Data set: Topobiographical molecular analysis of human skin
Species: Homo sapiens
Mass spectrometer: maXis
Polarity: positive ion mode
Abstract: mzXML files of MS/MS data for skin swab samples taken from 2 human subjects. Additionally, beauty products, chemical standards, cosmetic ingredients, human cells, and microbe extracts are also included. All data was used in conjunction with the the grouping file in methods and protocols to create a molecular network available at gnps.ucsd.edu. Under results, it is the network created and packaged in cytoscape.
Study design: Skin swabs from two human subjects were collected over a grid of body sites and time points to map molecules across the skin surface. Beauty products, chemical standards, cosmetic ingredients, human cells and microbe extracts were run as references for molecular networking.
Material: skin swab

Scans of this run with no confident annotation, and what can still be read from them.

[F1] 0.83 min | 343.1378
163.073 100 C10H11O2+
105.032 36 C7H5O+
164.076 12
157.081 4
106.033 3
187.093 2
298.092 2
104.984 2
327.078 2
266.874 2
272.079 2
322.940 2
276.012 2
101.053 2
332.217 2
265.246 2
133.085 2
161.094 2
209.154 2
217.989 2
325.141 2
109.062 2
137.018 2
193.116 2
211.096 2
279.146 2
290.036 2
341.198 1
Which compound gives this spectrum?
Tentative composition C16H23O8+. Another ion of the same compound would help confirm this.

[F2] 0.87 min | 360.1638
163.073 100 C10H11O2+
105.032 15 C7H5O+
164.077 10
165.076 2
106.033 1
232.080 1
301.106 1
Annotation?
Ion C16H26NO8+, likely [M+NH4]+ of C16H22O8; structure open. A better scan would help confirm this.

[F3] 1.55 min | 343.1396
163.073 100 C10H11O2+
105.032 51 C7H5O+
164.074 14
327.079 10
106.036 7
183.096 7
165.081 6
134.985 3
265.949 3
127.975 3
79.102 3
164.106 3
183.036 3
341.073 3
157.015 3
250.007 3
232.100 3
104.988 2
113.024 2
283.129 2
181.080 2
Annotation?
Tentative composition C16H23O8+. Another ion of the same compound would help confirm this.

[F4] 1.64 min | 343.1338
163.073 100 C10H11O2+
105.032 42 C7H5O+
164.077 12
106.038 6
165.077 5
97.064 4
135.042 3
181.043 3
244.051 3
327.073 3
256.085 3
135.012 3
252.095 3
289.115 3
307.181 3
310.125 3
183.100 2
283.021 2
Best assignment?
Tentative composition C16H23O8+.
Candidates for C16H22O8 [M+H]+, with the chance of each: O=C(OCCCOC1OC(CO)C(O)C(O)C1O)c1ccccc1 (in silico) (0.10) | something else (0.90)

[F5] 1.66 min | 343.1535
163.073 100 C10H11O2+
105.031 59 C7H5O+
164.078 16
165.080 7
98.121 6
186.015 5
149.060 5 C9H9O2+
327.074 5
163.124 4
183.094 4
287.010 4
319.071 4
314.161 4
228.041 4
296.049 4
106.035 4
218.976 4
304.282 4
341.265 3
What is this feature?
[M+H]+ of C20H22O5; best candidate, uncertain: Di(propylene glycol) dibenzoate, CC(COCC(C)OC(=O)c1ccccc1)OC(=O)c1ccccc1. A better scan would help confirm this.
Candidates for C20H22O5 [M+H]+, with the chance of each: Di(propylene glycol) dibenzoate, CC(COCC(C)OC(=O)c1ccccc1)OC(=O)c1ccccc1 (0.52) | 2-(2-benzoyloxypropoxy)propyl benzoate, CC(COC(=O)c1ccccc1)OCC(C)OC(=O)c1ccccc1 (0.16) | 3-(3-benzoyloxypropoxy)propyl benzoate, O=C(OCCCOCCCOC(=O)c1ccccc1)c1ccccc1 (0.05) | 2-(1-benzoyloxypropan-2-yloxy)propyl benzoate, CC(COC(=O)c1ccccc1)OC(C)COC(=O)c1ccccc1 (0.05) | something else (0.22)

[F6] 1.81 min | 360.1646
163.073 100 C10H11O2+
105.032 39 C7H5O+
164.077 24
106.033 5
321.105 4
302.675 4
165.080 4
246.040 4
279.089 4
133.026 4
149.018 4
104.053 4
135.042 4
322.108 3
183.061 3
281.092 3
283.026 3
337.094 3
165.182 3
341.246 3
344.164 3
358.206 3
147.039 2
Best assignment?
Ion C16H26NO8+, likely [M+NH4]+ of C16H22O8; structure open. A better scan would help confirm this.

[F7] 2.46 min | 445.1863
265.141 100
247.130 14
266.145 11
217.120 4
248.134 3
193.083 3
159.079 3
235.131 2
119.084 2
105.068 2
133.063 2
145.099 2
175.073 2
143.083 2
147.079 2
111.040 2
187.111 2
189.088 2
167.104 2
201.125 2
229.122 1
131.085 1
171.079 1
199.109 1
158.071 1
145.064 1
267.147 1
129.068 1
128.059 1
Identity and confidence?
Tentative composition C22H30NaO8+. A better scan would help confirm this.

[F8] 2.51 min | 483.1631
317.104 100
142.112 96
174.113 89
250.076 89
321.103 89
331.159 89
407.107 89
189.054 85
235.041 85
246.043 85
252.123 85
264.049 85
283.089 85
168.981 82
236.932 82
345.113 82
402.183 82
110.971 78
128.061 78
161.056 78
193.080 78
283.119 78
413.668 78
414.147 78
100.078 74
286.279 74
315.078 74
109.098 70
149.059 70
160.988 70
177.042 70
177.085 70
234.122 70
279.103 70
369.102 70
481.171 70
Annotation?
Tentative composition C21H32KO10+. Another ion of the same compound would help confirm this.

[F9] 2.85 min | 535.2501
211.167 100 C13H23O2+
135.115 15 C10H15+
337.099 14
181.046 12
193.156 9 C13H21O+
373.218 9
212.169 8
321.104 8
533.113 7
326.095 6
235.096 6 C13H15O4+
406.473 6
338.111 6
107.051 5
175.143 5
342.076 5
109.098 5
461.063 5
124.087 5
133.097 5
151.150 5
160.993 5 CH5O9+
296.186 5
137.097 5 C9H13O+
150.092 5
165.157 5
199.060 5 C9H11O5+
227.057 5
364.081 5
457.003 5
118.089 5
139.106 5
292.115 5
332.119 5
357.150 5 C17H25O8+
374.216 5
Annotation?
Tentative composition C28H39O10+. A better scan would help confirm this.

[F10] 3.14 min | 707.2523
365.133 100
366.136 46
181.049 15 C9H9O4+
193.082 12 C9H14NaO3+
367.138 11
365.193 9
325.105 7
366.201 6
393.197 6
367.207 5
375.223 5 C24H32NaO2+
183.098 5 C8H16NaO3+
409.111 5
143.083 5
199.138 5
361.189 5
250.104 4
298.131 4
343.099 4
368.216 4
505.670 4
605.665 4
229.076 4
260.148 4
302.052 4
365.053 4
279.142 4 C12H23O7+
287.121 4 C15H20NaO4+
701.734 4
157.064 4
244.144 4
347.195 4
385.143 4
390.115 4
119.052 4
392.116 4
What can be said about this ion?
Tentative composition C32H44NaO16+.

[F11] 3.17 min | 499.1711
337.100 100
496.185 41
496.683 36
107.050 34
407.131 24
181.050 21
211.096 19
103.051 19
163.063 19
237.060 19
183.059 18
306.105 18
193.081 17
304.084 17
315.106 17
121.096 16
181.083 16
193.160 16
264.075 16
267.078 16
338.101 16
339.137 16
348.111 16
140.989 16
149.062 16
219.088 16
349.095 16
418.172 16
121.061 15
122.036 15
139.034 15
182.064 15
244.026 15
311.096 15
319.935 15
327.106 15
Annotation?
Tentative composition C23H29O12+. The selected precursor is its M+2 isotope peak.

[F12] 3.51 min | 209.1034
137.094 100
133.099 82
149.057 29
105.032 23
135.078 23
107.047 21
138.098 20
151.109 18
153.089 18
191.141 15
147.116 14
134.104 14
149.129 13
105.068 13
192.144 12
127.074 12 C7H11O2+ (C2H2N4 lost)
109.064 12 C7H9O+
121.099 11
107.085 11
117.065 10 C4H9N2O2+ (C5H4N2 lost)
109.101 10
115.051 10 C4H7N2O2+ (C5H6N2 lost)
173.131 10
91.053 10 C7H7+
99.044 9 C5H7O2+
133.072 9
150.104 8
149.094 8
175.060 8 C8H7N4O+ (CH6O lost)
137.932 7
163.148 7
173.039 7
200.101 7
174.134 7
193.121 7
207.062 7
What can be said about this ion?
Tentative composition C9H13N4O2+. A better scan would help confirm this.

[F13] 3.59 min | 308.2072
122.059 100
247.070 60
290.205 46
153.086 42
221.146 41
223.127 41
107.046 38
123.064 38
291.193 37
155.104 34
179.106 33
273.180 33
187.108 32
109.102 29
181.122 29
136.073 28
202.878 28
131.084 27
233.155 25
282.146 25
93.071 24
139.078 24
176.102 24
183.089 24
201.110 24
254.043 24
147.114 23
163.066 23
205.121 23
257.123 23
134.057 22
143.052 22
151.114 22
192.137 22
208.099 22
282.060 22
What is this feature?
Tentative composition C14H30NO6+. A better scan would help confirm this.

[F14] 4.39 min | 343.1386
163.074 100 C10H11O2+
105.032 48 C7H5O+
164.076 20
289.180 8
307.187 7
137.095 7 C9H13O+
263.207 6
293.212 5
214.114 5
286.932 5
259.091 5
193.122 4 C12H17O2+
223.088 4
241.066 4
291.190 4
327.177 4
204.050 4
323.230 4
341.170 4
241.140 4 C13H21O4+
293.169 4
302.194 4
305.215 4
181.085 4
228.086 4
231.053 4
241.180 4
249.146 4
264.117 4
309.207 4
227.171 4
319.047 4
341.040 4
341.205 4
341.257 4
106.029 4
Identity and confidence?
Tentative composition C16H23O8+. Another ion of the same compound would help confirm this.

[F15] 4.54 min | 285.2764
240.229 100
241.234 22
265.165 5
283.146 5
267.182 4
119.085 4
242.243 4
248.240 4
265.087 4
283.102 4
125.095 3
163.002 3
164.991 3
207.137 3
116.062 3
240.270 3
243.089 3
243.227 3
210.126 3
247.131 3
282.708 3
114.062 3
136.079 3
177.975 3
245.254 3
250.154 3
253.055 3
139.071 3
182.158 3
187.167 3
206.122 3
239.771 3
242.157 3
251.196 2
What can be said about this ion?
Tentative composition C18H37O2+. A better scan would help confirm this.

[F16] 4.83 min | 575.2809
337.103 100
261.107 50
387.200 49
557.290 49
227.126 43
415.229 42
539.287 38
365.132 35
228.129 31 C5H18N5O5+
401.219 27
338.107 25
213.109 23
397.214 23
369.190 21
540.288 19
199.095 17
416.234 16
366.142 16
389.210 16
543.315 15
539.359 14
139.073 14
558.294 14
245.135 13
383.201 13
262.109 13
231.118 12 C7H15N6O3+
339.112 12
441.211 10
521.271 10 C24H37N6O7+ (C3H2O lost)
522.270 9
555.351 9
311.075 9
335.223 9
151.083 8
151.102 8
Best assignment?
Tentative composition C27H39N6O8+. This spectrum alone may not be enough to confirm it.
Candidates for C27H38N6O8 [M+H]+, with the chance of each: CC(NC(=O)CNC(=O)C1CCCN1C(=O)C1CCCN1C(=O)C(N)Cc1ccccc1)C(=O)NC(CO)C(=O)O (in silico) (0.09) | NC(=O)CCC(NC(=O)C1CCCN1C(=O)C1CCCN1C(=O)C(N)Cc1ccccc1)C(=O)NC(CO)C(=O)O (0.05) | something else (0.86)
